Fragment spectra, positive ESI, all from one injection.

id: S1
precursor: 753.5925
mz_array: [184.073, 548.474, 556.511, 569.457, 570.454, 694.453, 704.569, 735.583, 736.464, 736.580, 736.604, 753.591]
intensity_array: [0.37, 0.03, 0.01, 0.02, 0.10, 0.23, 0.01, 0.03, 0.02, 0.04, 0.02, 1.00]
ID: Likely formula C43H81N2O6P ([M+H]+, ion C43H82N2O6P+). (p = 0.81). Observed at 5.6 min.
Assigned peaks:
  m/z 184.073 C5H15NO4P+
  m/z 735.583 C43H80N2O5P+ loss of H2O
  m/z 753.591 C43H82N2O6P+ (precursor)

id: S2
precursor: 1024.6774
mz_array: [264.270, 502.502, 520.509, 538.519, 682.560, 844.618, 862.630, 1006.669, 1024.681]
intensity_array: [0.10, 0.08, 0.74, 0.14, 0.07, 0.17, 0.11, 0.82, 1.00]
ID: [M+H]+ of C52H97NO18; a weak lead is iGb3Cer d18:1/16:0, CCCCCCCCCCCCCC=CC(O)C(COC1OC(CO)C(OC2OC(CO)C(O)C(OC3OC(CO)C(O)C(O)C3O)C2O)C(O)C1O)NC(=O)CCCCCCCCCCCCCCC or something close to it. (p = 0.53). Observed at 5.6 min.
Assigned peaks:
  m/z 264.270 C18H34N+
  m/z 502.502 C34H64NO+
  m/z 682.560 C40H76NO7+
  m/z 844.618 C46H86NO12+
  m/z 862.630 C46H88NO13+
  m/z 1006.669 C52H96NO17+ loss of H2O
  m/z 1024.681 C52H98NO18+ (precursor)
Structure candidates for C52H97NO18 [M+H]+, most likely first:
  0.27 CCCCCCCCCCCCCC=CC(O)C(COC1OC(CO)C(OC2OC(CO)C(OC3OC(CO)C(O)C(O)C3O)C(O)C2O)C(O)C1O)NC(=O)CCCCCCCCCCCCCCC
  0.07 iGb3Cer d18:1/16:0, CCCCCCCCCCCCCC=CC(O)C(COC1OC(CO)C(OC2OC(CO)C(O)C(OC3OC(CO)C(O)C(O)C3O)C2O)C(O)C1O)NC(=O)CCCCCCCCCCCCCCC
  0.04 CCCCCCCCCCCCCC=CC(O)C(COC1OC(COC2OC(COC3OC(CO)C(O)C(O)C3O)C(O)C(O)C2O)C(O)C(O)C1O)NC(=O)CCCCCCCCCCCCCCC
  0.62 none of these

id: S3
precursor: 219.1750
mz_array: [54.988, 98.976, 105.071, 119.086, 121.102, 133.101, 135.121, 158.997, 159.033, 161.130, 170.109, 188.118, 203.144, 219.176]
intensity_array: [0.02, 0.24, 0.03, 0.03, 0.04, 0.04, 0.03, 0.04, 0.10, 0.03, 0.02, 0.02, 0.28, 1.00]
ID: Low-mass fragments fit 133.101 C10H13+, 121.102 C9H13+, 119.086 C9H11+. Observed at 5.6 min.

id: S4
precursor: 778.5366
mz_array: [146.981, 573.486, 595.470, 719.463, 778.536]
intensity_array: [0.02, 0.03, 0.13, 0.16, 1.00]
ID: Best ion formula, uncertain: C42H78NNaO8P+. (p = 0.51). Observed at 5.7 min.
Assigned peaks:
  m/z 146.981 C2H5NaO4P+
  m/z 719.463 C39H69NaO8P+ loss of C3H9N
  m/z 778.536 C42H78NNaO8P+ (precursor)

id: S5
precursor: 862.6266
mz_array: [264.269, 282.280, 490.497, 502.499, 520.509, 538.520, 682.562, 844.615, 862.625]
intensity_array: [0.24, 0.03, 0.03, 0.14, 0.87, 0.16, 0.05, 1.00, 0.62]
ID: Tentatively the lipid Hex2Cer 34:1;O2 (C46H87NO13, [M+H]+). (p = 0.67). Observed at 5.8 min.
Assigned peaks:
  m/z 264.269 C18H34N+
  m/z 502.499 C34H64NO+
  m/z 520.509 C34H66NO2+
  m/z 538.520 C34H68NO3+
  m/z 682.562 C40H76NO7+
  m/z 844.615 C46H86NO12+ loss of H2O
  m/z 862.625 C46H88NO13+ (precursor)

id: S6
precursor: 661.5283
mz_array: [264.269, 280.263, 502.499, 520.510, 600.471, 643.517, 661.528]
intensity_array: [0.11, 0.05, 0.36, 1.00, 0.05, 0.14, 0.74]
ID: Probably PE-Cer 34:1;O2, C36H73N2O6P, as [M+H]+. (p = 0.73). Observed at 5.9 min.
Assigned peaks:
  m/z 264.269 C18H34N+
  m/z 280.263 C18H34NO+
  m/z 502.499 C34H64NO+
  m/z 520.510 C34H66NO2+
  m/z 643.517 C36H72N2O5P+ loss of H2O
  m/z 661.528 C36H74N2O6P+ (precursor)

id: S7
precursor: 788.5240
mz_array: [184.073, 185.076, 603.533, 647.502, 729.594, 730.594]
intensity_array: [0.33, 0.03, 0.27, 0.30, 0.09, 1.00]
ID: Best ion formula, uncertain: C45H75NO8P+. This scan alone may not settle the call. Observed at 5.9 min.

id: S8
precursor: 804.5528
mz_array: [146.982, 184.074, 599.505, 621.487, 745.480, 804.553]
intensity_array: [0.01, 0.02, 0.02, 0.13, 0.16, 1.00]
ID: Likely formula C44H80NO8P ([M+Na]+, ion C44H80NNaO8P+). (p = 0.74). Observed at 5.9 min.
Assigned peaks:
  m/z 146.982 C2H5NaO4P+
  m/z 745.480 C41H71NaO8P+ loss of C3H9N
  m/z 804.553 C44H80NNaO8P+ (precursor)

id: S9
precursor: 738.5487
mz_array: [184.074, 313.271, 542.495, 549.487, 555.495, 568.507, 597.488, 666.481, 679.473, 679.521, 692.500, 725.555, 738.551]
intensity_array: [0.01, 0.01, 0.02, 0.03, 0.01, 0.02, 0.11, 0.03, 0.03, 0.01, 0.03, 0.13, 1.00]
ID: Ion formula C40H77NNaO9+; adduct and structure open. Another ion of the same compound would help confirm this. (p = 0.96). Observed at 6.0 min.
Assigned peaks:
  m/z 542.495 C34H65NNaO2+
  m/z 679.473 C37H68NaO9+ loss of C3H9N
  m/z 738.551 C40H77NNaO9+ (precursor)

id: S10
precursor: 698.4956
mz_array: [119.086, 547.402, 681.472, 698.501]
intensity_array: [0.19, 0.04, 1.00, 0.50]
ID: Best ion formula, uncertain: C42H68NO7+. (p = 0.58). Observed at 6.1 min.
Assigned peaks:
  m/z 119.086 C9H11+
  m/z 547.402 C33H55O6+
  m/z 681.472 C42H65O7+ loss of NH3
  m/z 698.501 C42H68NO7+ (precursor)
Structure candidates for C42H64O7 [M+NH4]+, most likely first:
  0.14 CCCCCCCCCCCCCCCCCC(=O)OCC(O)C1OC(c2ccc(C)c(C)c2)OC2COC(c3ccc(C)c(C)c3)OC21
  0.86 none of these

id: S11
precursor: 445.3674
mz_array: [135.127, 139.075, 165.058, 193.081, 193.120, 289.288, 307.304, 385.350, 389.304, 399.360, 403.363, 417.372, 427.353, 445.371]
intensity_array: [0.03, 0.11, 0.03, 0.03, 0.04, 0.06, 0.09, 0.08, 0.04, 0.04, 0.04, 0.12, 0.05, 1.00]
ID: Best ion formula, uncertain: C29H49O3+. Observed at 6.6 min.

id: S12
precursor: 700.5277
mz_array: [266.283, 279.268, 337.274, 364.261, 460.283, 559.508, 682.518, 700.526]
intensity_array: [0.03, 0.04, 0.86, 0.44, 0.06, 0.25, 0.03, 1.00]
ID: Tentatively the lipid PE O-34:3 (C39H74NO7P, [M+H]+). (p = 0.58). Observed at 6.7 min.
Assigned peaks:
  m/z 279.268 C19H35O+
  m/z 337.274 C21H37O3+
  m/z 364.261 C18H39NO4P+
  m/z 460.283 C23H43NO6P+
  m/z 559.508 C37H67O3+
  m/z 700.526 C39H75NO7P+ (precursor)

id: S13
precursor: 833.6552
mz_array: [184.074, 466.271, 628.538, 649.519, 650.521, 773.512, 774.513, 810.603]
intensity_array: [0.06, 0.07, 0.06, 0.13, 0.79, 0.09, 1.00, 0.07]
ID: Best ion formula, uncertain: C49H90N2O6P+. This scan alone may not settle the call. Observed at 6.7 min.

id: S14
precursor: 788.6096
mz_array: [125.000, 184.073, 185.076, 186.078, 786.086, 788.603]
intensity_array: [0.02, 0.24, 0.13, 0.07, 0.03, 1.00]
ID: Ion formula C44H85NO8P+; adduct and structure open. What was isolated is the M+2 isotope of that ion. (p = 0.97). Observed at 6.8 min.

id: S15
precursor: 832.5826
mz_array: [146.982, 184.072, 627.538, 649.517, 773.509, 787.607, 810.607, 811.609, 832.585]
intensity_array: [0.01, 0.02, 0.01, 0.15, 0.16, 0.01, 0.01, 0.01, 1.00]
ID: Likely formula C46H84NO8P ([M+Na]+, ion C46H84NNaO8P+). (p = 0.80). Observed at 6.8 min.
Assigned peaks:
  m/z 146.982 C2H5NaO4P+
  m/z 627.538 C41H71O4+
  m/z 773.509 C43H75NaO8P+ loss of C3H9N
  m/z 832.585 C46H84NNaO8P+ (precursor)

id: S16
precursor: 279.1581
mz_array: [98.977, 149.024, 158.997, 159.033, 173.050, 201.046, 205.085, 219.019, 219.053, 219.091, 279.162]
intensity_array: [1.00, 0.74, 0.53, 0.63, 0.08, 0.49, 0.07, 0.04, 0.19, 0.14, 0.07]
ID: Probably not a sample metabolite as such: calcium adduct ion, CaC10H27N2O4+. (p = 0.73). Observed at 7.0 min.

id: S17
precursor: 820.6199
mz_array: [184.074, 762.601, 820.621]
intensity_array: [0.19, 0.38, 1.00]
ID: Best ion formula, uncertain: C48H87NO7P+. This scan alone may not settle the call. Observed at 7.1 min.

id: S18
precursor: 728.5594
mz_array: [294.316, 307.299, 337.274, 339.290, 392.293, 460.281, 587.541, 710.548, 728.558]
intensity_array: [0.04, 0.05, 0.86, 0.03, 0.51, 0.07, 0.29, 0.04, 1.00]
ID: Tentatively the lipid PE O-36:3 (C41H78NO7P, [M+H]+). (p = 0.52). Observed at 7.3 min.
Assigned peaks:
  m/z 294.316 C20H40N+
  m/z 307.299 C21H39O+
  m/z 337.274 C21H37O3+
  m/z 460.281 C23H43NO6P+
  m/z 587.541 C39H71O3+
  m/z 710.548 C41H77NO6P+ loss of H2O
  m/z 728.558 C41H79NO7P+ (precursor)

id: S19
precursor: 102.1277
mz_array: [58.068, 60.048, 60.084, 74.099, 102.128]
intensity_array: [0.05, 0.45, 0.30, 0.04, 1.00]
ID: Best ion formula, uncertain: C6H16N+. Observed at 7.4 min.

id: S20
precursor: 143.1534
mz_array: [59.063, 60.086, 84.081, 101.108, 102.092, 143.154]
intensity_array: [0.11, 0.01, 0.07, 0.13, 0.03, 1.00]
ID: Likely formula C8H18N2 ([M+H]+, ion C8H19N2+). (p = 0.87). Observed at 7.4 min.
Assigned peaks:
  m/z 84.081 C5H10N+ loss of C3H9N
  m/z 101.108 C5H13N2+ loss of C3H6
  m/z 143.154 C8H19N2+ (precursor)
Structure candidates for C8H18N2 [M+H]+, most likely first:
  0.06 N,N'-di(propan-2-yl)ethene-1,2-diamine, CC(C)NC=CNC(C)C
  0.06 N,N'-di(propan-2-yl)ethanimidamide, CC(=NC(C)C)NC(C)C
  0.88 none of these

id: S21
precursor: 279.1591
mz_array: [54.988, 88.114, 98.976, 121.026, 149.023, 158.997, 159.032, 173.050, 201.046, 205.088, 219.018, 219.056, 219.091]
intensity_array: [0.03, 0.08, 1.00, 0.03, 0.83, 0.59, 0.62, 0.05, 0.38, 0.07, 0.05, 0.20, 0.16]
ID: Best ion formula, uncertain: C16H23O4+. Possibly formed in the source. Some main peaks are unassigned, so the spectrum may be mixed. Observed at 7.4 min.

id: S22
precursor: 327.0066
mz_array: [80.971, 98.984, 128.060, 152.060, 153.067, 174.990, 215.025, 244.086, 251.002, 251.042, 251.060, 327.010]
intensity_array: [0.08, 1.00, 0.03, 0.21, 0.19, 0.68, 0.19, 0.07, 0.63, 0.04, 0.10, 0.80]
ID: Likely formula C9H18Cl3O4P ([M+H]+, ion C9H19Cl3O4P+). Observed at 7.4 min.

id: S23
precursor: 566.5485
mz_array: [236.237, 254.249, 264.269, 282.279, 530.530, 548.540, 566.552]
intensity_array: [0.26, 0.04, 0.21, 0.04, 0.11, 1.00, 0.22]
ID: Tentatively the lipid Cer 36:1;O2 (C36H71NO3, [M+H]+). (p = 0.65). Observed at 7.4 min.
Assigned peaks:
  m/z 236.237 C16H30N+
  m/z 264.269 C18H34N+
  m/z 282.279 C18H36NO+
  m/z 530.530 C36H68NO+ loss of 2 H2O
  m/z 548.540 C36H70NO2+ loss of H2O
  m/z 566.552 C36H72NO3+ (precursor)

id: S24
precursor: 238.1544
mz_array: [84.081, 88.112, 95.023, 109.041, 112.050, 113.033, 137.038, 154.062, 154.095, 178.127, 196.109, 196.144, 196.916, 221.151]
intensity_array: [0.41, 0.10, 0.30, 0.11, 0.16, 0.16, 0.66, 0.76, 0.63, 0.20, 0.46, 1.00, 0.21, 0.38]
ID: Mass differences fit C2H2O to 196.144. Low-mass fragments fit 88.112 C5H14N+, 84.081 C5H10N+. Possible markers: 84.081 (lysine or pipecolate immonium). Observed at 7.5 min.

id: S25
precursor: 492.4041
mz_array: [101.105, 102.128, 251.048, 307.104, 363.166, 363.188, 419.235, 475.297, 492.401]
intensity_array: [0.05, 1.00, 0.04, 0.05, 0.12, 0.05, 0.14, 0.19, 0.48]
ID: Candidate ion formulas, none certain: C30H54NO4+ (39% of fragment height). Low-mass fragments fit 102.128 C6H16N+. Observed at 7.5 min.

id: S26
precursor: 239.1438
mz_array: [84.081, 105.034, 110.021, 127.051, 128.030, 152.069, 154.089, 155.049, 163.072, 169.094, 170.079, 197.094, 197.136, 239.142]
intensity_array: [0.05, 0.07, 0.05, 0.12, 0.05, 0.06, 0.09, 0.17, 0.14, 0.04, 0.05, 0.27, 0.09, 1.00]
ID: No annotation. Observed at 7.5 min.

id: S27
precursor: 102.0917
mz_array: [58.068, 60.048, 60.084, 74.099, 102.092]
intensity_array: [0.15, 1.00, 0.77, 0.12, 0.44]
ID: Best ion formula, uncertain: C5H12NO+. Observed at 7.5 min.

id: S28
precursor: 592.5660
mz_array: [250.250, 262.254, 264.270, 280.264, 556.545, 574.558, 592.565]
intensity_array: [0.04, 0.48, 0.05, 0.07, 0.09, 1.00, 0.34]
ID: Tentatively the lipid Cer 38:2;O2 (C38H73NO3, [M+H]+). (p = 0.59). Observed at 7.6 min.
Assigned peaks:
  m/z 262.254 C18H32N+
  m/z 264.270 C18H34N+
  m/z 280.264 C18H34NO+
  m/z 556.545 C38H70NO+ loss of 2 H2O
  m/z 574.558 C38H72NO2+ loss of H2O
  m/z 592.565 C38H74NO3+ (precursor)

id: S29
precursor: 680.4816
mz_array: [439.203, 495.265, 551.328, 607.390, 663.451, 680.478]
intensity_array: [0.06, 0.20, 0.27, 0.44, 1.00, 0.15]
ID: Likely Tris(2,4-di-tert-butylphenyl)phosphate, CC(C)(C)c1ccc(OP(=O)(Oc2ccc(C(C)(C)C)cc2C(C)(C)C)Oc2ccc(C(C)(C)C)cc2C(C)(C)C)c(C(C)(C)C)c1 (C42H63O4P, [M+NH4]+). (p = 0.73). Observed at 7.6 min.
Assigned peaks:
  m/z 439.203 C26H32O4P+
  m/z 495.265 C30H40O4P+
  m/z 551.328 C34H48O4P+
  m/z 607.390 C38H56O4P+ loss of C4H11N
  m/z 663.451 C42H64O4P+ loss of NH3
  m/z 680.478 C42H67NO4P+ (precursor)
Structure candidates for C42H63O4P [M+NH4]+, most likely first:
  0.73 Tris(2,4-di-tert-butylphenyl)phosphate, CC(C)(C)c1ccc(OP(=O)(Oc2ccc(C(C)(C)C)cc2C(C)(C)C)Oc2ccc(C(C)(C)C)cc2C(C)(C)C)c(C(C)(C)C)c1
  0.04 tris(3,5-ditert-butylphenyl) phosphate, CC(C)(C)c1cc(OP(=O)(Oc2cc(C(C)(C)C)cc(C(C)(C)C)c2)Oc2cc(C(C)(C)C)cc(C(C)(C)C)c2)cc(C(C)(C)C)c1
  0.23 none of these

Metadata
Source: Homo sapiens
Clinical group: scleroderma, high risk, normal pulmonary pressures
Treatment: rest
Material: plasma
Method: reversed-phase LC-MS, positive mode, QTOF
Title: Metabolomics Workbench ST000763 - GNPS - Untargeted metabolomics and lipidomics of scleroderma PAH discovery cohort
